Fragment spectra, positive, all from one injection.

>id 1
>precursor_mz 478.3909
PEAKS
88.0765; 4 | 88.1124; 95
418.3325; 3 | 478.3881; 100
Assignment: Tentative composition C29H52NO4+. Likely class: Steroids and steroid derivatives. Eluted at 8.0 min.
Peak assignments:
88.0765 C4H10NO+
88.1124 C5H14N+
478.3881 precursor

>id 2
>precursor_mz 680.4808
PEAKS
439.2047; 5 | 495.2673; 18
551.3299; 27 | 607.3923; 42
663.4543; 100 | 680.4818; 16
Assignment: Likely Tris(2,4-di-tert-butylphenyl)phosphate, CC(C)(C)c1ccc(OP(=O)(Oc2ccc(C(C)(C)C)cc2C(C)(C)C)Oc2ccc(C(C)(C)C)cc2C(C)(C)C)c(C(C)(C)C)c1 (C42H63O4P, [M+NH4]+). Likely class: Organic phosphoric acids and derivatives. Eluted at 7.6 min.
Candidates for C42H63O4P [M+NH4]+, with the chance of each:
Tris(2,4-di-tert-butylphenyl)phosphate, CC(C)(C)c1ccc(OP(=O)(Oc2ccc(C(C)(C)C)cc2C(C)(C)C)Oc2ccc(C(C)(C)C)cc2C(C)(C)C)c(C(C)(C)C)c1 0.73
tris(3,5-ditert-butylphenyl) phosphate, CC(C)(C)c1cc(OP(=O)(Oc2cc(C(C)(C)C)cc(C(C)(C)C)c2)Oc2cc(C(C)(C)C)cc(C(C)(C)C)c2)cc(C(C)(C)C)c1 0.04
not listed 0.23
Peak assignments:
439.2047 C26H32O4P+
495.2673 C30H40O4P+
551.3299 C34H48O4P+
607.3923 C38H56O4P+ (C4H11N lost)
663.4543 C42H64O4P+ (NH3 lost)
680.4818 precursor

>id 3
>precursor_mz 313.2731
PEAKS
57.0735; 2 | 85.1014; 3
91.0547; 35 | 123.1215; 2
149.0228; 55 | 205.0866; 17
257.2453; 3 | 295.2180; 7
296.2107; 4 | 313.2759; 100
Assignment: By mass alone: 91.0547 C7H7+, 85.1014 C6H13+. No confident formula. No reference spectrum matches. Eluted at 8.1 min.

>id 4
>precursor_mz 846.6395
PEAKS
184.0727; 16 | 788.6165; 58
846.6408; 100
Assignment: Tentative composition C50H89NO7P+. This scan alone may not settle the call. Eluted at 7.4 min.

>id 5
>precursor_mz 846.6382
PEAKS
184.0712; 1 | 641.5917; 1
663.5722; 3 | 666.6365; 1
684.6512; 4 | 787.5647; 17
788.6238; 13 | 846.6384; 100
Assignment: C48H90NNaO7P+; most likely C48H90NO7P as [M+Na]+. No structure assigned. Likely class: Glycerophospholipids. Eluted at 8.0 min.
Peak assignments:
666.6365 C42H84NO4+
787.5647 C45H81NaO7P+ (C3H9N lost)
846.6384 precursor

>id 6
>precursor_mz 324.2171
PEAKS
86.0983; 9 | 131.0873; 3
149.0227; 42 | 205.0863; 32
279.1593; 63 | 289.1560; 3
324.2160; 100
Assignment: Tentative composition C18H30NO4+. The call may need more than this one scan. Eluted at 7.7 min.
Candidates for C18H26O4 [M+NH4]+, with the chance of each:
Dipentyl phthalate, CCCCCOC(=O)c1ccccc1C(=O)OCCCCC 0.28
not listed 0.72
Peak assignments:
149.0227 C8H5O3+
279.1593 C16H23O4+ (C2H7N lost)
324.2160 precursor

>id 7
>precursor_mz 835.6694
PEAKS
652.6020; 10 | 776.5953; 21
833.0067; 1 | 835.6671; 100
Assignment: Likely the lipid SM 42:2;O2 (C47H93N2O6P, [M+Na]+). Eluted at 8.0 min.
Peak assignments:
776.5953 C44H84NNaO6P+ (C3H9N lost)
835.6671 precursor

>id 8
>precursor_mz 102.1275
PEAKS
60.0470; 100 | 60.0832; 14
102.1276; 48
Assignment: Tentative composition C6H16N+. Eluted at 7.7 min.

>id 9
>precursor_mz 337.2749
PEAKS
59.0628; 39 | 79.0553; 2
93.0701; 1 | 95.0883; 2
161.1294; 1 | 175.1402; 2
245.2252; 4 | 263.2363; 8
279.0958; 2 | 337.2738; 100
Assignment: Composition C21H37O3+; not identified further. Possibly formed in the source. Eluted at 7.7 min.

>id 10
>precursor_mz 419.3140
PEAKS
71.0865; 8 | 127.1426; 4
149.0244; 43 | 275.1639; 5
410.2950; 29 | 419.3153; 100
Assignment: Tentative composition C26H43O4+. Eluted at 7.8 min.

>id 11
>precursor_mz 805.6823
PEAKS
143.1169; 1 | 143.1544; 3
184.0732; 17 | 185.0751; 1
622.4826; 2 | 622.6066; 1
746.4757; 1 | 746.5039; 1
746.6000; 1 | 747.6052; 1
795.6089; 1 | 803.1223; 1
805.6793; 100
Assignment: Likely the lipid SM 40:0;O3 (C45H93N2O7P, [M+H]+). Eluted at 7.6 min.
Peak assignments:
143.1544 C8H19N2+
184.0732 C5H15NO4P+
622.4826 C33H69NO7P+
805.6793 precursor

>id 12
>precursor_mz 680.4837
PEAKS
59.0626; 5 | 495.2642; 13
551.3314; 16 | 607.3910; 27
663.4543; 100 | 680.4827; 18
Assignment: Likely Tris(2,4-di-tert-butylphenyl)phosphate, CC(C)(C)c1ccc(OP(=O)(Oc2ccc(C(C)(C)C)cc2C(C)(C)C)Oc2ccc(C(C)(C)C)cc2C(C)(C)C)c(C(C)(C)C)c1 (C42H63O4P, [M+NH4]+). Likely class: Organic phosphoric acids and derivatives. Eluted at 8.1 min.
Candidates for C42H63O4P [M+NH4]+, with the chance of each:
Tris(2,4-di-tert-butylphenyl)phosphate, CC(C)(C)c1ccc(OP(=O)(Oc2ccc(C(C)(C)C)cc2C(C)(C)C)Oc2ccc(C(C)(C)C)cc2C(C)(C)C)c(C(C)(C)C)c1 0.73
tris(3,5-ditert-butylphenyl) phosphate, CC(C)(C)c1cc(OP(=O)(Oc2cc(C(C)(C)C)cc(C(C)(C)C)c2)Oc2cc(C(C)(C)C)cc(C(C)(C)C)c2)cc(C(C)(C)C)c1 0.04
not listed 0.23
Peak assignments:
495.2642 C30H40O4P+
551.3314 C34H48O4P+
607.3910 C38H56O4P+ (C4H11N lost)
663.4543 C42H64O4P+ (NH3 lost)
680.4827 precursor

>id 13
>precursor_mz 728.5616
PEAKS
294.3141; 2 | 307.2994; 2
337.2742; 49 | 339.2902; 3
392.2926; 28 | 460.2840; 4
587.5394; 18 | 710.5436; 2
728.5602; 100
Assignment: A weak lead: PE O-36:3, C41H78NO7P, [M+H]+. Eluted at 7.4 min.
Peak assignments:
307.2994 C21H39O+
337.2742 C21H37O3+
339.2902 C21H39O3+
460.2840 C23H43NO6P+
587.5394 C39H71O3+
710.5436 C41H77NO6P+ (H2O lost)
728.5602 precursor

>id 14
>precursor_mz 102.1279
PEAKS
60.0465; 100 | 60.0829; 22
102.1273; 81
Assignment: Tentative composition C6H16N+. Eluted at 7.3 min.

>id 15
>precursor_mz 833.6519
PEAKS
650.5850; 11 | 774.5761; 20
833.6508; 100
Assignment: Likely the lipid SM 42:3;O2 (C47H91N2O6P, [M+Na]+). Eluted at 7.5 min.
Peak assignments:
774.5761 C44H82NNaO6P+ (C3H9N lost)
833.6508 precursor

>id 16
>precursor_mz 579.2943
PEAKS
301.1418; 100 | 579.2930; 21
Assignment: Tentative composition C32H44NaO8+. Eluted at 8.0 min.

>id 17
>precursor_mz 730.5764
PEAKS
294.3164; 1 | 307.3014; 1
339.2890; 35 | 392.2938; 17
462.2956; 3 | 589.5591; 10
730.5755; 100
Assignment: A weak lead: PE O-36:2, C41H80NO7P, [M+H]+. Eluted at 7.8 min.
Peak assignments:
339.2890 C21H39O3+
462.2956 C23H45NO6P+
730.5755 precursor

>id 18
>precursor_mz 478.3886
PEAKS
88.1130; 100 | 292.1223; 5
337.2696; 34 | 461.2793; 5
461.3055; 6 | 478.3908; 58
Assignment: Composition C29H52NO4+; not identified further. This scan alone may not settle the call. Eluted at 7.4 min.
Peak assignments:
88.1130 C5H14N+
478.3908 precursor

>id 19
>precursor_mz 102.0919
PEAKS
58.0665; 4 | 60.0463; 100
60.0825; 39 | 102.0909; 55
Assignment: Tentative composition C5H12NO+. Eluted at 8.0 min.

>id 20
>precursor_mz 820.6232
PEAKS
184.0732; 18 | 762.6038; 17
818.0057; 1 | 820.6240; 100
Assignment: Tentative composition C48H87NO7P+. Likely class: Glycerophospholipids. Eluted at 7.3 min.
Peak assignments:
184.0732 C5H15NO4P+
820.6240 precursor

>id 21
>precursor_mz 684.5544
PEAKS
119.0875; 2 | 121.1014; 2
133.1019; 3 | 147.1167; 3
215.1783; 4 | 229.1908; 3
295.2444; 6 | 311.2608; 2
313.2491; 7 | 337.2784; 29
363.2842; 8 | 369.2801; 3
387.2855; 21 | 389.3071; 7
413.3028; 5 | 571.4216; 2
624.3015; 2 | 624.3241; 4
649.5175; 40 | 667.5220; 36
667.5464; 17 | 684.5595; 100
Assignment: Tentative composition C43H74NO5+. This scan alone may not settle the call. Eluted at 7.4 min.

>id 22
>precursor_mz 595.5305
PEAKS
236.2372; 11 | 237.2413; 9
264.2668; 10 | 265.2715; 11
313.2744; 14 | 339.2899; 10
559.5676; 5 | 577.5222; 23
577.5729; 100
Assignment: Tentative composition C37H71O5+. Much of the strong signal is not assigned to this ion. Eluted at 8.0 min.

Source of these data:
Organism: Homo sapiens
Material: serum
Clinical group: fatty liver disease (NAFLD)
Time: 1 month
Treatment: subcutaneous leptin
Method: positive mode QTOF
Dataset: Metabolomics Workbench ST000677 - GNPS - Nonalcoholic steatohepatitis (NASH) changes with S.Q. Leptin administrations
